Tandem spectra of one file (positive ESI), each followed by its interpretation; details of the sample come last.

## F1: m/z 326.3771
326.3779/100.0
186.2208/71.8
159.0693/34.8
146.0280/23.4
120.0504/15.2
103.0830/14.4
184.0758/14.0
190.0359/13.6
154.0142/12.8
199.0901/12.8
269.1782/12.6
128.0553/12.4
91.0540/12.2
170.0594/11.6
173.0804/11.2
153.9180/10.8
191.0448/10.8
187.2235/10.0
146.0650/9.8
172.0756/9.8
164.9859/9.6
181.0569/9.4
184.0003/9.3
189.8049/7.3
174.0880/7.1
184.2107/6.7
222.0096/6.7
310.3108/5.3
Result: Tentatively Didecyl-dimethylammonium, CCCCCCCCCC[N+](C)(C)CCCCCCCCCC or a related isomer (C22H48N, [M]+). Some main peaks are unassigned, so the spectrum may be mixed. Elutes at 477 s.

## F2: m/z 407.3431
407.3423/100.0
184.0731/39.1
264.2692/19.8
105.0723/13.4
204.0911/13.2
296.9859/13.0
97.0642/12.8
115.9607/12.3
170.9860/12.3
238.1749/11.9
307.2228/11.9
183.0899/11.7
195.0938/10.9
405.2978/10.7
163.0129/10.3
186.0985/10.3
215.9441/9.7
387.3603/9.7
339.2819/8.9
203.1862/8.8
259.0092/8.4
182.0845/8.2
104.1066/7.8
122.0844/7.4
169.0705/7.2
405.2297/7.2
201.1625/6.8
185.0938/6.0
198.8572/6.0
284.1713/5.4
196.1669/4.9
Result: Neutral losses: C5H8 to 339.2819. Fragments with one fitting formula: 104.1066 C5H14NO+. Often a marker: 104.1066 (choline); isomers are possible. No confident formula. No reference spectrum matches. Elutes at 526 s.

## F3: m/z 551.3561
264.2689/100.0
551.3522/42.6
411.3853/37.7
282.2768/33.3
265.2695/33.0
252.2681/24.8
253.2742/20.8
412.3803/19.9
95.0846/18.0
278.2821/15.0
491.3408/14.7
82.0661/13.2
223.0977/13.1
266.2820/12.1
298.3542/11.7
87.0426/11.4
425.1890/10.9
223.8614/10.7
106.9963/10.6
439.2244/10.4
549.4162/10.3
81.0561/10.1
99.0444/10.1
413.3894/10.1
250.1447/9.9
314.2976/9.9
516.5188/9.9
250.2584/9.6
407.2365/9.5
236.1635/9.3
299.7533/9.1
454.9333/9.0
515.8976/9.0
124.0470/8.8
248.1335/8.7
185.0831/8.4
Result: Ion formula probably C29H52NaO8+. This scan alone may not settle the call. Some main peaks are unassigned, so the spectrum may be mixed. Elutes at 558 s.

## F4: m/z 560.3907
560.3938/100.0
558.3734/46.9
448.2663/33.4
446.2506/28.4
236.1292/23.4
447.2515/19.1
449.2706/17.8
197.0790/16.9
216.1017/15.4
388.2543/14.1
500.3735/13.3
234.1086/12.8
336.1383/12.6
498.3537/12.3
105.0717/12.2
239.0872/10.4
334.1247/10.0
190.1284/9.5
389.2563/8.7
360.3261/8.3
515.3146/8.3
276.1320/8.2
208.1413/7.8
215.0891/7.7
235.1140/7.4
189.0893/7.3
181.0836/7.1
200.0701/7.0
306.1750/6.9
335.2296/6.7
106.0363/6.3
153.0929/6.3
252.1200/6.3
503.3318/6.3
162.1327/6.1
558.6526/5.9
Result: Ion C31H55NNaO6+, likely [M+Na]+ of C31H55NO6; structure open. This scan alone may not settle the call. Estimated probability 0.75. Elutes at 578 s.
Annotated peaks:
  560.3938: C31H55NNaO6+ precursor
  503.3318: C28H48NaO6+ loss of C3H7N
  448.2663: C23H39NNaO6+ loss of C8H16
  446.2506: C23H37NNaO6+ loss of C8H18
  334.1247: C15H21NNaO6+
  252.1200: C11H19NNaO4+
  236.1292: C13H18NO3+
  234.1086: C11H17NNaO3+
  216.1017: C13H14NO2+
  215.0891: C8H16NaO5+
  200.0701: C12H10NO2+
  197.0790: C8H14NaO4+
  189.0893: C10H14NaO2+
  181.0836: C8H14NaO3+

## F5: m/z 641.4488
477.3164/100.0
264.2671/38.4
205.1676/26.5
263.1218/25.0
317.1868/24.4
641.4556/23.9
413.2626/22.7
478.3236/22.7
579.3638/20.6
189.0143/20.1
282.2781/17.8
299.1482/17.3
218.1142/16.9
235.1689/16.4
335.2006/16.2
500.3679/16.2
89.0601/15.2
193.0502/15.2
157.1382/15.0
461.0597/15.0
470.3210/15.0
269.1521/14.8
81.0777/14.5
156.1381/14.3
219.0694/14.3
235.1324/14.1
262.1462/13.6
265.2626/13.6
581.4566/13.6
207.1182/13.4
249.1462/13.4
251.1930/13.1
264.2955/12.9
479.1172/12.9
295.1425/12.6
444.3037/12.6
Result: Fragments with one fitting formula: 89.0601 C4H9O2+. Often a marker: 89.0601 (polyethylene glycol unit); isomers are possible. No confident formula. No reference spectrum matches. Elutes at 592 s.

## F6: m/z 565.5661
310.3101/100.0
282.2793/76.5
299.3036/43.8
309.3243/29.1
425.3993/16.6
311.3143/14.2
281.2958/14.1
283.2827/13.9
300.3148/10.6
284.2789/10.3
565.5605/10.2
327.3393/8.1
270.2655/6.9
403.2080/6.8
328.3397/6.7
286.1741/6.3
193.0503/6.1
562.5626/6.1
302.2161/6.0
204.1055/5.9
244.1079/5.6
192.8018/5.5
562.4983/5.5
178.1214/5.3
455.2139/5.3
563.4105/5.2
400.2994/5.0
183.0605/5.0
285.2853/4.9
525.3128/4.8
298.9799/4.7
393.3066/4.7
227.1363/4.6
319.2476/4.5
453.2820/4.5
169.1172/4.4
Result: Tentatively N-[2-(hexadecanoylamino)ethyl]octadecanamide, CCCCCCCCCCCCCCCCCC(=O)NCCNC(=O)CCCCCCCCCCCCCCC or a related isomer (C36H72N2O2, [M+H]+). Estimated probability 0.70. Elutes at 607 s.
Annotated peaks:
  565.5605: C36H73N2O2+ precursor
  327.3393: C20H43N2O+
  310.3101: C20H40NO+
  309.3243: C20H41N2+
  299.3036: C18H39N2O+
  282.2793: C18H36NO+
  281.2958: C18H37N2+
  178.1214: C11H16NO+
Chance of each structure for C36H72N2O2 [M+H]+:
  N-[2-(hexadecanoylamino)ethyl]octadecanamide, CCCCCCCCCCCCCCCCCC(=O)NCCNC(=O)CCCCCCCCCCCCCCC, p=0.70
  other, p=0.30

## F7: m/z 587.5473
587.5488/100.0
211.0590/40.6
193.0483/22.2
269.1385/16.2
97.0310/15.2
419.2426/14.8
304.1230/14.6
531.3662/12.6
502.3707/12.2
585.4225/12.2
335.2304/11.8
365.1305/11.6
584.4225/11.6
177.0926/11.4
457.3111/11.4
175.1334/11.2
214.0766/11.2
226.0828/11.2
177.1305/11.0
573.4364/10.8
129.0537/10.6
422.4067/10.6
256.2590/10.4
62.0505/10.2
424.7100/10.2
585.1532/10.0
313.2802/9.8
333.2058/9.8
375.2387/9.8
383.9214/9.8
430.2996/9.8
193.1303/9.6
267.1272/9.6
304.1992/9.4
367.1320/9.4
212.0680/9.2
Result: Ion formula probably C36H72N2NaO2+. Another ion of the same compound would help confirm this. Elutes at 613 s.

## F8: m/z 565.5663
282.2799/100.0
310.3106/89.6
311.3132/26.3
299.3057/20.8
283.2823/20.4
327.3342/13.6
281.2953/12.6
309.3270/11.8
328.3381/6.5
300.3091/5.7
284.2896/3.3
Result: Likely N-[2-(hexadecanoylamino)ethyl]octadecanamide, CCCCCCCCCCCCCCCCCC(=O)NCCNC(=O)CCCCCCCCCCCCCCC or a close isomer (C36H72N2O2, [M+H]+). Estimated probability 0.72. Elutes at 618 s.
Annotated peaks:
  310.3106: C20H40NO+
  309.3270: C20H41N2+
  299.3057: C18H39N2O+
  282.2799: C18H36NO+
  281.2953: C18H37N2+
Chance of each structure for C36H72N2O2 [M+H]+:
  N-[2-(hexadecanoylamino)ethyl]octadecanamide, CCCCCCCCCCCCCCCCCC(=O)NCCNC(=O)CCCCCCCCCCCCCCC, p=0.72
  other, p=0.28

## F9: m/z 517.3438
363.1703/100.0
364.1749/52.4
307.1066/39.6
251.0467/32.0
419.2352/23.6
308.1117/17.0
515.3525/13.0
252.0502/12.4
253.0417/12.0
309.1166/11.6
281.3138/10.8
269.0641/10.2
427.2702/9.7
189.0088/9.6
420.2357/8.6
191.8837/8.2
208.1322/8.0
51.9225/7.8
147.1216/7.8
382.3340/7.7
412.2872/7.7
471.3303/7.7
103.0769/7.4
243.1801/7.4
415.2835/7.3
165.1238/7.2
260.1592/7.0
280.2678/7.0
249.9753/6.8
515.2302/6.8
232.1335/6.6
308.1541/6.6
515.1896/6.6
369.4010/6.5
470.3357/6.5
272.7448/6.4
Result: Ion formula C31H50O4P+; adduct and structure open. This scan alone may not settle the call. Elutes at 621 s.

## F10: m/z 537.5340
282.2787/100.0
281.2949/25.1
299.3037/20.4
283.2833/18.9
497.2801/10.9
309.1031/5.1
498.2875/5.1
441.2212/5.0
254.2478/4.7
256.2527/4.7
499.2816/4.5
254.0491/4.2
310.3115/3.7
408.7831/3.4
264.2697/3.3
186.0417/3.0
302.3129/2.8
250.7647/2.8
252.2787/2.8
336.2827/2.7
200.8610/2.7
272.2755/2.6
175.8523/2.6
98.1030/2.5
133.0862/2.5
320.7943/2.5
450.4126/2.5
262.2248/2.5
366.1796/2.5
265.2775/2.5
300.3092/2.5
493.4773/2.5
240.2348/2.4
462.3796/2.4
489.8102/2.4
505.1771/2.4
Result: Tentatively N-[2-(hexadecanoylamino)ethyl]hexadecanamide, CCCCCCCCCCCCCCCC(=O)NCCNC(=O)CCCCCCCCCCCCCCC or a related isomer (C34H68N2O2, [M+H]+). Estimated probability 0.62. Elutes at 622 s.
Annotated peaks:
  299.3037: C18H39N2O+
  282.2787: C18H36NO+
  281.2949: C18H37N2+
  254.2478: C16H32NO+
Chance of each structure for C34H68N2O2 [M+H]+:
  N-[2-(hexadecanoylamino)ethyl]hexadecanamide, CCCCCCCCCCCCCCCC(=O)NCCNC(=O)CCCCCCCCCCCCCCC, p=0.62
  other, p=0.38

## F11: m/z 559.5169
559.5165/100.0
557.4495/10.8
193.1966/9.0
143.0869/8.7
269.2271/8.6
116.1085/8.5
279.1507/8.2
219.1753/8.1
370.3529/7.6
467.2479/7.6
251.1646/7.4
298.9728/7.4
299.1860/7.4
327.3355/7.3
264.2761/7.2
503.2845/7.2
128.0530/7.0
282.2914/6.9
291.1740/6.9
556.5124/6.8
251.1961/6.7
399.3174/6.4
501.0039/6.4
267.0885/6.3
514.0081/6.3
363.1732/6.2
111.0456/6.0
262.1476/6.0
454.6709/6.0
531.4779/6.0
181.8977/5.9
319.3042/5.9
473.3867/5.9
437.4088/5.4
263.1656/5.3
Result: Ion formula probably C34H68N2NaO2+. Another ion of the same compound would help confirm this. Elutes at 624 s.

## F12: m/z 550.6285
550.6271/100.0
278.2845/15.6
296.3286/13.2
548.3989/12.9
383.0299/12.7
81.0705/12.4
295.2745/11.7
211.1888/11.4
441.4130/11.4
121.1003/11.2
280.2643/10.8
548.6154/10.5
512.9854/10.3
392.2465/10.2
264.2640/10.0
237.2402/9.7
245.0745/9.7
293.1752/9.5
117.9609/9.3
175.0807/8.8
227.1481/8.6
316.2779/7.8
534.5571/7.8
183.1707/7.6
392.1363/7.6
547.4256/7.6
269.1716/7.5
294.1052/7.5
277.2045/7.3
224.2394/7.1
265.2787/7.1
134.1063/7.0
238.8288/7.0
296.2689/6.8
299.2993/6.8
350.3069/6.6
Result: Ion formula probably C38H80N+. Elutes at 626 s.

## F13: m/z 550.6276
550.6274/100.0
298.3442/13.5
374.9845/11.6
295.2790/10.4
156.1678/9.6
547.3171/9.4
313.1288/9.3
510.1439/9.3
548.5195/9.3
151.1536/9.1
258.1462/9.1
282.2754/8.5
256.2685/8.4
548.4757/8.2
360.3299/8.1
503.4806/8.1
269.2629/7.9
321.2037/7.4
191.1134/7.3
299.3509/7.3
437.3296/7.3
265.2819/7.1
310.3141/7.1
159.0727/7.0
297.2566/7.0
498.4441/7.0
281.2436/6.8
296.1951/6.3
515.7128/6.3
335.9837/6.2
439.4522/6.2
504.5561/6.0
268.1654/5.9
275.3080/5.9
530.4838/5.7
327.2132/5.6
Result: Ion formula probably C38H80N+. Elutes at 626 s.

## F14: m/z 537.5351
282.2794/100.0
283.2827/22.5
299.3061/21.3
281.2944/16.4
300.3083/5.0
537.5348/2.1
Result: Tentatively N-[2-(hexadecanoylamino)ethyl]hexadecanamide, CCCCCCCCCCCCCCCC(=O)NCCNC(=O)CCCCCCCCCCCCCCC or a related isomer (C34H68N2O2, [M+H]+). Estimated probability 0.68. Elutes at 629 s.
Annotated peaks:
  537.5348: C34H69N2O2+ precursor
  299.3061: C18H39N2O+
  282.2794: C18H36NO+
  281.2944: C18H37N2+
Chance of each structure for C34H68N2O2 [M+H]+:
  N-[2-(hexadecanoylamino)ethyl]hexadecanamide, CCCCCCCCCCCCCCCC(=O)NCCNC(=O)CCCCCCCCCCCCCCC, p=0.68
  other, p=0.32

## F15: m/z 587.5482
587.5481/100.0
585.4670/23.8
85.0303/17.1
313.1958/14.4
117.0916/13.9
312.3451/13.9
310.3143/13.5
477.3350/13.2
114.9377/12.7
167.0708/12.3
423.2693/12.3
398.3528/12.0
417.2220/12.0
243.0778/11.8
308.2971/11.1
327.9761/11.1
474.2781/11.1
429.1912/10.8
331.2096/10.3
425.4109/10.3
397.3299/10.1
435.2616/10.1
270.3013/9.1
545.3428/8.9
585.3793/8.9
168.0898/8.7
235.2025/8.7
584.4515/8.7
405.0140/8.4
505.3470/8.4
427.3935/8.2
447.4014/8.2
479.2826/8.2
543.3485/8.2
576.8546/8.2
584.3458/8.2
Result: Ion formula C36H72N2NaO2+; adduct and structure open. Another ion of the same compound would help confirm this. Elutes at 643 s.

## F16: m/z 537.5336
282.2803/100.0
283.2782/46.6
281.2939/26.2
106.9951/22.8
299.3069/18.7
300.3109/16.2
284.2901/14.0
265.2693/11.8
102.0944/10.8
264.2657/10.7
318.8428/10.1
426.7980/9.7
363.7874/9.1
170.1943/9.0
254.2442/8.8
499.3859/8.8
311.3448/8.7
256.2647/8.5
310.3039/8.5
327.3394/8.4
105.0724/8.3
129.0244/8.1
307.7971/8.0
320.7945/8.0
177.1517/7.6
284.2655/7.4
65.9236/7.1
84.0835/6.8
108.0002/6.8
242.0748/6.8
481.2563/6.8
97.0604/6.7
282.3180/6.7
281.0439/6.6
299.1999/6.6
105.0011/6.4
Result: Ion C34H69N2O2+, likely [M+H]+ of C34H68N2O2; structure open. This scan alone may not settle the call. Estimated probability 0.78. Elutes at 657 s.
Annotated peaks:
  327.3394: C20H43N2O+
  311.3448: C20H43N2+
  299.3069: C18H39N2O+
  282.3180: C19H40N+
  282.2803: C18H36NO+
  281.2939: C18H37N2+
  256.2647: C16H34NO+
Chance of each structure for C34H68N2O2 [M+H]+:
  N-[2-(hexadecanoylamino)ethyl]hexadecanamide, CCCCCCCCCCCCCCCC(=O)NCCNC(=O)CCCCCCCCCCCCCCC, p=0.27
  2-hexyl-N-[2-(2-hexyldecanoylamino)ethyl]decanamide, CCCCCCCCC(CCCCCC)C(=O)NCCNC(=O)C(CCCCCC)CCCCCCCC, p=0.03
  other, p=0.70

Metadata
Organism listed for the study: Homo sapiens
Mass spectrometer: maXis
Preparation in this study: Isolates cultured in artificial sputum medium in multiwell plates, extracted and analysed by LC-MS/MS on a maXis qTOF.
Medium: artificial sputum medium
Material: culture
Study: CF Strains ASM Media
MassIVE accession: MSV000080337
